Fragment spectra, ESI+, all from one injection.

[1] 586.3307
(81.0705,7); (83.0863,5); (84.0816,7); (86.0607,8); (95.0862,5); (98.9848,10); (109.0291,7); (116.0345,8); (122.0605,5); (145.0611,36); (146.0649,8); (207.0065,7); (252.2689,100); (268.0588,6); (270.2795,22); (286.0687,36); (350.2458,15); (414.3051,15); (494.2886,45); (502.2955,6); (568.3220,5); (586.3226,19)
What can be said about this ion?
Low-mass fragments fit 145.0611 C5H9N2O3+, 116.0345 C4H6NO3+, 109.0291 C6H5O2+, 95.0862 C7H11+, 86.0607 C4H8NO+, 84.0816 C5H10N+, 83.0863 C6H11+, 81.0705 C6H9+. No confident formula. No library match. Retention time: 533 s.

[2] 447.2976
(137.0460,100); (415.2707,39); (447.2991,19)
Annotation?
Mass differences fit CH4O to 415.2707. Low-mass fragments fit 137.0460 C5H5N4O+. Formula candidates: C24H39N4O4+ 0.22. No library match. Retention time: 535 s.

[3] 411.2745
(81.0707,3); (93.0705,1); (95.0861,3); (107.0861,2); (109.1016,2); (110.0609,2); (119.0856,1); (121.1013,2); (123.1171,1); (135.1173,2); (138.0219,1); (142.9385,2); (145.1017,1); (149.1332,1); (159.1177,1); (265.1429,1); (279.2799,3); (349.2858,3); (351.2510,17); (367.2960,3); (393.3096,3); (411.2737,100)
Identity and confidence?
Low-mass fragments fit 159.1177 C12H15+, 149.1332 C11H17+, 145.1017 C11H13+, 135.1173 C10H15+, 123.1171 C9H15+, 121.1013 C9H13+, 119.0856 C9H11+, 110.0609 C6H8NO+, 109.1016 C8H13+, 107.0861 C8H11+, 95.0861 C7H11+, 93.0705 C7H9+, 81.0707 C6H9+. No confident formula. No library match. Retention time: 529 s.

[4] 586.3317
(81.0706,4) [C6H9+]; (85.1019,4) [C6H13+]; (86.0607,5) [C4H8NO+]; (95.0498,4) [C6H7O+]; (95.0862,5) [C7H11+]; (122.0604,28) [C7H8NO+]; (140.0708,22) [C7H10NO2+]; (158.0814,34) [C7H12NO3+]; (176.0920,14) [C7H14NO4+]; (220.0372,13) [C7H11NO5P+]; (313.2740,100) [C19H37O3+]; (514.2934,21) [C26H45NO7P+]; (532.3039,16) [C26H47NO8P+]
Which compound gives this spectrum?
Likely formula C26H52NO11P ([M+H]+, ion C26H53NO11P+). Estimated probability 0.71. Retention time: 546 s.

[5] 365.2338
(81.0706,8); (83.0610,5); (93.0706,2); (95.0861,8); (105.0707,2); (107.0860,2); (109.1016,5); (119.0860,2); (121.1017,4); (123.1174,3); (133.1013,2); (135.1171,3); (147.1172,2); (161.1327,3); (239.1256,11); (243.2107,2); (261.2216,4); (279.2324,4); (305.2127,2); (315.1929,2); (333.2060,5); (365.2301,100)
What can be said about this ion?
Mass differences fit C2H4O2 to 305.2127. Low-mass fragments fit 161.1327 C12H17+, 147.1172 C11H15+, 135.1171 C10H15+, 133.1013 C10H13+, 123.1174 C9H15+, 121.1017 C9H13+, 119.0860 C9H11+, 109.1016 C8H13+, 107.0860 C8H11+, 105.0707 C8H9+, 95.0861 C7H11+, 93.0706 C7H9+, 83.0610 C4H7N2+, 81.0706 C6H9+. No confident formula. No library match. Retention time: 549 s.

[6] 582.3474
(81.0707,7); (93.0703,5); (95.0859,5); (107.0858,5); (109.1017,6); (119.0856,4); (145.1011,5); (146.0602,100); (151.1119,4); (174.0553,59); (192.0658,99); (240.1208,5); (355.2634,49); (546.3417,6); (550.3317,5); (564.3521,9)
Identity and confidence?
Low-mass fragments fit 145.1011 C11H13+, 109.1017 C8H13+, 107.0858 C8H11+, 81.0707 C6H9+. Formula candidates: C31H52NO7S+ 0.38. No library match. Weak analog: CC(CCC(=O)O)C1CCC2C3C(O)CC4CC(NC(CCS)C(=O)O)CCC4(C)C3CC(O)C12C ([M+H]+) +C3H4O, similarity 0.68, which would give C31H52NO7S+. Retention time: 539 s.

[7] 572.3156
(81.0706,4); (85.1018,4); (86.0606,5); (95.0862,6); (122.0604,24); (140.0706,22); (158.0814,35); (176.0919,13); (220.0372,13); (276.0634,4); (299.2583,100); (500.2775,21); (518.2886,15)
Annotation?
Low-mass fragments fit 122.0604 C7H8NO+, 95.0862 C7H11+, 86.0606 C4H8NO+. No confident formula. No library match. Retention time: 528 s.

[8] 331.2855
(81.0706,72) [C6H9+]; (83.0862,71) [C6H11+]; (93.0705,25) [C7H9+]; (95.0862,76) [C7H11+]; (97.1018,83) [C7H13+]; (107.0861,33) [C8H11+]; (109.1017,51) [C8H13+]; (111.1174,33) [C8H15+]; (119.0860,22) [C9H11+]; (121.1017,42) [C9H13+]; (123.1172,29) [C9H15+]; (133.1015,36) [C10H13+]; (135.1171,40) [C10H15+]; (147.1171,35) [C11H15+]; (149.1328,35) [C11H17+]; (161.1328,28) [C12H17+]; (163.1483,29) [C12H19+]; (245.2266,67) [C18H29+]; (248.0234,100); (263.2373,85) [C18H31O+]; (266.0339,92); (281.2480,35) [C18H33O2+]
Annotation?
Likely formula C19H38O4 ([M+H]+, ion C19H39O4+). Estimated probability 0.98. Retention time: 534 s.
Structure candidates for C19H38O4 [M+H]+, most likely first: 17% methyl 10,18-dihydroxyoctadecanoate, COC(=O)CCCCCCCCC(O)CCCCCCCCO; 16% methyl 9,18-dihydroxyoctadecanoate, COC(=O)CCCCCCCC(O)CCCCCCCCCO; 6% methyl 9,10-dihydroxyoctadecanoate, CCCCCCCCC(O)C(O)CCCCCCCC(=O)OC; 61% not listed

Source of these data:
Organism or sample type: Mus musculus
MS platform: Q Exactive
Study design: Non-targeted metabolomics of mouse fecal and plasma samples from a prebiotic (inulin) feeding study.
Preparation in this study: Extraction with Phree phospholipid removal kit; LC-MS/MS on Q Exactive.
Extract: Phree phospholipid removal kit
Material: feces
Treatment: inulin prebiotic
Data set: Plasma and Fecal Samples
